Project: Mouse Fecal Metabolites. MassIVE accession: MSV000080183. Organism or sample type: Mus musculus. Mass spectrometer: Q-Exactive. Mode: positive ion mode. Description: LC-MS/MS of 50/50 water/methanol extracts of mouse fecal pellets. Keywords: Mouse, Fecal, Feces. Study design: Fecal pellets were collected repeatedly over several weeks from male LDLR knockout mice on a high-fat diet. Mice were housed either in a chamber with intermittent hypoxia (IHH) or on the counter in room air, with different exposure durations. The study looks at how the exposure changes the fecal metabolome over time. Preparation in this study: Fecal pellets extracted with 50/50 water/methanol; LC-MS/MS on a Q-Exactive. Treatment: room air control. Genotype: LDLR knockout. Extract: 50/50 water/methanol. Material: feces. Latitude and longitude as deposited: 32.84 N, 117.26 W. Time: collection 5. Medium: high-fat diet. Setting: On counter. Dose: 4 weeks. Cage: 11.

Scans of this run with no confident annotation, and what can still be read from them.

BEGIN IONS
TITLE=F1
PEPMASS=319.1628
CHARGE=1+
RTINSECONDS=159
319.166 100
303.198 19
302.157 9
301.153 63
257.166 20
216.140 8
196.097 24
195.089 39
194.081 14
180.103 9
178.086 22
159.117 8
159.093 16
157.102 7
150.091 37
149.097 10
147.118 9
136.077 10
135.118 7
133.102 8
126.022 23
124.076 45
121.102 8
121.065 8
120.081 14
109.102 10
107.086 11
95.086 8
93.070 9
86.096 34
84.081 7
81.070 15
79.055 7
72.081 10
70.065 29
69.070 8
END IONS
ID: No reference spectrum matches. Tentative formulas, best first: C17H23N2O4+ 0.48. Mass differences fit H2O to 301.153. Low-mass fragments fit 159.117 C12H15+, 147.118 C11H15+, 136.077 C8H10NO+, 135.118 C10H15+, 133.102 C10H13+, 121.102 C9H13+, 120.081 C8H10N+, 109.102 C8H13+, 107.086 C8H11+, 95.086 C7H11+, 93.070 C7H9+, 86.096 C5H12N+, 84.081 C5H10N+, 81.070 C6H9+, 79.055 C6H7+, 72.081 C4H10N+, 70.065 C4H8N+, 69.070 C5H9+. Often a marker: 136.077 (tyrosine immonium), 120.081 (phenylalanine immonium), 86.096 (leucine or isoleucine immonium); isomers are possible.

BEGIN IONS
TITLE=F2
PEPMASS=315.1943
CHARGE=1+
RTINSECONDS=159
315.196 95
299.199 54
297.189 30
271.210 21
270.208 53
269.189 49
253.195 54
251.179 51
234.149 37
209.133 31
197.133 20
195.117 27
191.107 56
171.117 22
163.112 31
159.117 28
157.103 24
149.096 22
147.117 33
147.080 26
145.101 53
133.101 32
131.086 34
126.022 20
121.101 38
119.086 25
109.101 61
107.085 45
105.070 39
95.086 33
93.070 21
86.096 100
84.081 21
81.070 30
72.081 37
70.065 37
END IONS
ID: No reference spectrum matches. No formula scored well. Mass differences fit CH2O2 to 269.189, CH2O2 + H2O to 251.179. Low-mass fragments fit 171.117 C13H15+, 159.117 C12H15+, 147.117 C11H15+, 145.101 C11H13+, 133.101 C10H13+, 131.086 C10H11+, 121.101 C9H13+, 119.086 C9H11+, 109.101 C8H13+, 107.085 C8H11+, 105.070 C8H9+, 95.086 C7H11+, 93.070 C7H9+, 86.096 C5H12N+, 84.081 C5H10N+, 81.070 C6H9+, 72.081 C4H10N+, 70.065 C4H8N+. Often a marker: 86.096 (leucine or isoleucine immonium), 84.081 (lysine or pipecolate immonium), 70.065 (proline immonium); isomers are possible.

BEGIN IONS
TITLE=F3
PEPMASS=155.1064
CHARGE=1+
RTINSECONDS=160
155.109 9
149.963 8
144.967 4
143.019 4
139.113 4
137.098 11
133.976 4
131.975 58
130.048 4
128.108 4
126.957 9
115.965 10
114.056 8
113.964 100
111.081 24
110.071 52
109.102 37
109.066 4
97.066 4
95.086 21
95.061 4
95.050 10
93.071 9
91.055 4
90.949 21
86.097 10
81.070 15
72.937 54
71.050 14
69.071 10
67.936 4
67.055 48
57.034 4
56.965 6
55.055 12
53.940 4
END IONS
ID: C9H15O2+; most likely C9H14O2 as [M+H]+. No structure assigned.

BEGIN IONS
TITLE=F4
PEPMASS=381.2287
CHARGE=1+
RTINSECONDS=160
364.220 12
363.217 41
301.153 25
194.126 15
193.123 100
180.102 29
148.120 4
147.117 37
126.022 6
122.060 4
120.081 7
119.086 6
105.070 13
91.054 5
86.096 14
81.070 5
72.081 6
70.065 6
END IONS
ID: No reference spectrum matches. Tentative formulas, best first: C22H29N4O2+ 0.49. Low-mass fragments fit 147.117 C11H15+, 120.081 C8H10N+, 119.086 C9H11+, 105.070 C8H9+, 86.096 C5H12N+, 72.081 C4H10N+, 70.065 C4H8N+.

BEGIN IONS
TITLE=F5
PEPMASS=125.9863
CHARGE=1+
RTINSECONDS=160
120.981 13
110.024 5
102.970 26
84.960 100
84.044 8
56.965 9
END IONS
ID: Probably not a sample metabolite as such: calcium adduct ion, CaC3H4NO2+.

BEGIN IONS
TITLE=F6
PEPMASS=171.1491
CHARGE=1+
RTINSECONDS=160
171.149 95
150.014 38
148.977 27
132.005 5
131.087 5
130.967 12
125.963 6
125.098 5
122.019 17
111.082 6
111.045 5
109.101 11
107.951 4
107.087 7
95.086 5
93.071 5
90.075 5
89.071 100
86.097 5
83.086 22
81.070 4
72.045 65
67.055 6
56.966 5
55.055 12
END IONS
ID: [M+H]+ of C9H18N2O; best candidate, uncertain: 3-Cyclohexyl-1,1-dimethylurea, CN(C)C(=O)NC1CCCCC1.
Peak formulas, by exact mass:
  55.055 C4H7+
  67.055 C5H7+
  72.045 C3H6NO+ (C6H13N lost)
  81.070 C6H9+ (C3H10N2O lost)
  83.086 C6H11+ (C3H8N2O lost)
  86.097 C5H12N+ (C4H7NO lost)
  89.071 C3H9N2O+ (C6H10 lost)
  93.071 C7H9+ (C2H10N2O lost)
  95.086 C7H11+ (C2H8N2O lost)
  107.087 C8H11+ (CH8N2O lost)
  109.101 C8H13+ (CH6N2O lost)
  111.082 C7H11O+ (C2H8N2 lost)
  171.149 C9H19N2O+ (precursor)
Possible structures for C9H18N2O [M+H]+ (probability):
  3-Cyclohexyl-1,1-dimethylurea, CN(C)C(=O)NC1CCCCC1, p=61%
  none of these, p=39%

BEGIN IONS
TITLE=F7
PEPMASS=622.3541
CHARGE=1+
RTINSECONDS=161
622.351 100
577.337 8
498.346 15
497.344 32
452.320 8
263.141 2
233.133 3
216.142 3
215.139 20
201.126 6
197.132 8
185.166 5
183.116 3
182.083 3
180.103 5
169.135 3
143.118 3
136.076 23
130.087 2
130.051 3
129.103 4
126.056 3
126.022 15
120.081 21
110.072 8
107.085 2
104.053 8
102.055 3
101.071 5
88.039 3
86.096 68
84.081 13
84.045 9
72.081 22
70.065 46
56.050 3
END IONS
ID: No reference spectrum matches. No formula scored well. Low-mass fragments fit 169.135 C9H17N2O+, 120.081 C8H10N+, 101.071 C4H9N2O+, 86.096 C5H12N+, 84.081 C5H10N+, 84.045 C4H6NO+, 72.081 C4H10N+, 70.065 C4H8N+. Often a marker: 120.081 (phenylalanine immonium), 86.096 (leucine or isoleucine immonium), 84.081 (lysine or pipecolate immonium); isomers are possible.

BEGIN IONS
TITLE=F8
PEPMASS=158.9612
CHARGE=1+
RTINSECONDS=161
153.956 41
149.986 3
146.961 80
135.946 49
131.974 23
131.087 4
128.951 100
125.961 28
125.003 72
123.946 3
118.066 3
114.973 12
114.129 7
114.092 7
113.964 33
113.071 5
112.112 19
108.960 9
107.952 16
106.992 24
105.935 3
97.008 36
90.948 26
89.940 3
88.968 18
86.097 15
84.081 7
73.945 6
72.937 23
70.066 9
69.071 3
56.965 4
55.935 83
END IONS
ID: Likely inorganic or metal-containing ion.

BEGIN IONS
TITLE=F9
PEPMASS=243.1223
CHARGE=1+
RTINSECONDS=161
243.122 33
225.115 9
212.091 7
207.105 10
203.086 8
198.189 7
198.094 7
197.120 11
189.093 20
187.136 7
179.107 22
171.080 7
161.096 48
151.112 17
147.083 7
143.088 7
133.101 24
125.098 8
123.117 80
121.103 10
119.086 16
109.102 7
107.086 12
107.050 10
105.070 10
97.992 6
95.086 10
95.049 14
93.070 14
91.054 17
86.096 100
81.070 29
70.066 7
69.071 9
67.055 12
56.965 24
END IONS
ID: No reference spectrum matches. No formula scored well. Mass differences fit CH2O2 + H2O to 179.107, C6H10O5 to 81.070. Low-mass fragments fit 133.101 C10H13+, 123.117 C9H15+, 119.086 C9H11+, 109.102 C8H13+, 107.086 C8H11+, 107.050 C7H7O+, 105.070 C8H9+, 95.086 C7H11+, 93.070 C7H9+, 91.054 C7H7+, 86.096 C5H12N+, 81.070 C6H9+, 70.066 C4H8N+, 69.071 C5H9+, 67.055 C5H7+. Often a marker: 91.054 (benzyl or tropylium), 86.096 (leucine or isoleucine immonium); isomers are possible.

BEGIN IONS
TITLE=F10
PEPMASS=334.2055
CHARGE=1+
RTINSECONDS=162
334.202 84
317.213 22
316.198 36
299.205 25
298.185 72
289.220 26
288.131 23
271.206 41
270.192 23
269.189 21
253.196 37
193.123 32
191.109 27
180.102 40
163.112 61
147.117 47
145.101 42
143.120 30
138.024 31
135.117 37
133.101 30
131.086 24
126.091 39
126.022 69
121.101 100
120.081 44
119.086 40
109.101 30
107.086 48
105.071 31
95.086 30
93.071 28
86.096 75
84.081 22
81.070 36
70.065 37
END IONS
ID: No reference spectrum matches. Tentative formulas, best first: C16H32NO4S+ 0.21. Mass differences fit 2 H2O to 298.185. Low-mass fragments fit 147.117 C11H15+, 145.101 C11H13+, 135.117 C10H15+, 133.101 C10H13+, 131.086 C10H11+, 121.101 C9H13+, 120.081 C8H10N+, 119.086 C9H11+, 109.101 C8H13+, 107.086 C8H11+, 95.086 C7H11+, 93.071 C7H9+, 86.096 C5H12N+, 84.081 C5H10N+, 81.070 C6H9+, 70.065 C4H8N+. Often a marker: 120.081 (phenylalanine immonium), 86.096 (leucine or isoleucine immonium), 84.081 (lysine or pipecolate immonium); isomers are possible.

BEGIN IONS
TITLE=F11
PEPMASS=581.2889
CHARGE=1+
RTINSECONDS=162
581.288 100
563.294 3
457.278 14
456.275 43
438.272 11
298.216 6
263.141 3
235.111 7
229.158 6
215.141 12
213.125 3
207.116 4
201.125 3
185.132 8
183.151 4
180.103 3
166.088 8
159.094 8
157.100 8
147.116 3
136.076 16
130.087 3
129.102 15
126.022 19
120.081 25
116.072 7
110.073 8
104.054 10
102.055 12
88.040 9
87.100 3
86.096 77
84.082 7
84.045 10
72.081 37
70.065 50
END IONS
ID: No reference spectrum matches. No formula scored well. Low-mass fragments fit 120.081 C8H10N+, 116.072 C5H10NO2+, 102.055 C4H8NO2+, 88.040 C3H6NO2+, 86.096 C5H12N+, 84.082 C5H10N+, 84.045 C4H6NO+, 72.081 C4H10N+, 70.065 C4H8N+. Often a marker: 120.081 (phenylalanine immonium), 86.096 (leucine or isoleucine immonium), 70.065 (proline immonium); isomers are possible.

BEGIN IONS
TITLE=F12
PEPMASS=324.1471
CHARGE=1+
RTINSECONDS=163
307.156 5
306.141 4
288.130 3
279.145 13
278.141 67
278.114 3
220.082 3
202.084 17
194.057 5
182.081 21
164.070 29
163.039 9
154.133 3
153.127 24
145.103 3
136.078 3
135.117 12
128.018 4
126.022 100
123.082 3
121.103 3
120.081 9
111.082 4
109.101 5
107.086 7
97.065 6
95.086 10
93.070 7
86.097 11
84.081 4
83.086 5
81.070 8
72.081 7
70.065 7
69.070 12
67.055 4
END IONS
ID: C13H26NO6S+; most likely C13H25NO6S as [M+H]+. No structure assigned.
Peak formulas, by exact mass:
  69.070 C5H9+
  70.065 C4H8N+
  72.081 C4H10N+
  81.070 C6H9+
  83.086 C6H11+
  86.097 C5H12N+
  93.070 C7H9+
  95.086 C7H11+
  97.065 C6H9O+
  107.086 C8H11+
  109.101 C8H13+
  120.081 C8H10N+
  126.022 C2H8NO3S+
  128.018 CH6NO6+
  135.117 C10H15+
  153.127 C10H17O+
  163.039 C9H7O3+
  164.070 C9H10NO2+
  278.141 C12H24NO4S+ (CH2O2 lost)
Possible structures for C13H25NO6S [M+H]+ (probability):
  O=C(O)CCCCCCCCCC(=O)NCCS(=O)(=O)O (in silico), p=14%
  none of these, p=86%

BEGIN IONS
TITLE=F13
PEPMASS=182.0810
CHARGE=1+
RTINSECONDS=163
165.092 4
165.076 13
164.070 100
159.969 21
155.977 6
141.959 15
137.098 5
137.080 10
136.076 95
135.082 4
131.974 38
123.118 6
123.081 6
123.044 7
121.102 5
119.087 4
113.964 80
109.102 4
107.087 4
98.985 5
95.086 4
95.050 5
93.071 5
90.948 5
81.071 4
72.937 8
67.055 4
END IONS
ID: C9H12NO3+; most likely C9H11NO3 as [M+H]+. No structure assigned.
Peak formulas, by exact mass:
  81.071 C6H9+
  93.071 C7H9+ (C2H3NO3 lost)
  95.050 C6H7O+ (C3H5NO2 lost)
  95.086 C7H11+ (C2HNO3 lost)
  107.087 C8H11+ (CHNO3 lost)
  123.044 C7H7O2+ (C2H5NO lost)
  123.081 C8H11O+ (CHNO2 lost)
  136.076 C8H10NO+ (CH2O2 lost)
  164.070 C9H10NO2+ (H2O lost)

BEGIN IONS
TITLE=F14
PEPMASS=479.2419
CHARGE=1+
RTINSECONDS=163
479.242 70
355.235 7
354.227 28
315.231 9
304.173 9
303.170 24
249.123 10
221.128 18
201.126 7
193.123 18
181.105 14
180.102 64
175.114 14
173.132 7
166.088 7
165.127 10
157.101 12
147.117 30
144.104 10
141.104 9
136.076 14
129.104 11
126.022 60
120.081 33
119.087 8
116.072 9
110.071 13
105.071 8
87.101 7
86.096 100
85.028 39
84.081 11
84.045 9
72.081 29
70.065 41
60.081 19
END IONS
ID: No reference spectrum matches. Tentative formulas, best first: C21H39N2O8S+ 0.09. Low-mass fragments fit 173.132 C13H17+, 157.101 C12H13+, 147.117 C11H15+, 120.081 C8H10N+, 105.071 C8H9+, 86.096 C5H12N+, 85.028 C4H5O2+, 84.081 C5H10N+, 84.045 C4H6NO+, 72.081 C4H10N+, 70.065 C4H8N+, 60.081 C3H10N+. Often a marker: 120.081 (phenylalanine immonium), 86.096 (leucine or isoleucine immonium), 85.028 (the acylcarnitine marker); isomers are possible.

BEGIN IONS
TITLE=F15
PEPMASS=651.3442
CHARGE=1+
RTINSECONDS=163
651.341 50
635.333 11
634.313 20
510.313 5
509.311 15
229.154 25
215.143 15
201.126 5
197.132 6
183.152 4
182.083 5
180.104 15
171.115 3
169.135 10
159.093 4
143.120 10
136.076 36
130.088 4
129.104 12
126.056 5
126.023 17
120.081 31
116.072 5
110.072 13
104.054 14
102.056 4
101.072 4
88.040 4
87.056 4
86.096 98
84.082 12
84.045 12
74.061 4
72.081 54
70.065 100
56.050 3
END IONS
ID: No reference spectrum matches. No formula scored well. Low-mass fragments fit 126.056 C6H8NO2+, 120.081 C8H10N+, 116.072 C5H10NO2+, 86.096 C5H12N+, 84.082 C5H10N+, 84.045 C4H6NO+, 72.081 C4H10N+, 70.065 C4H8N+. Often a marker: 120.081 (phenylalanine immonium), 86.096 (leucine or isoleucine immonium), 70.065 (proline immonium); isomers are possible.

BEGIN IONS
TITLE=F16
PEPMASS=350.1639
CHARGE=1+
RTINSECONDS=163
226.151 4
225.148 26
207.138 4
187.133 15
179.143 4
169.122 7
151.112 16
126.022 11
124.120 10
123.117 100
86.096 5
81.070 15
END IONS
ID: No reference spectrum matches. Tentative formulas, best first: C15H28NO6S+ 0.18. Low-mass fragments fit 123.117 C9H15+, 81.070 C6H9+.
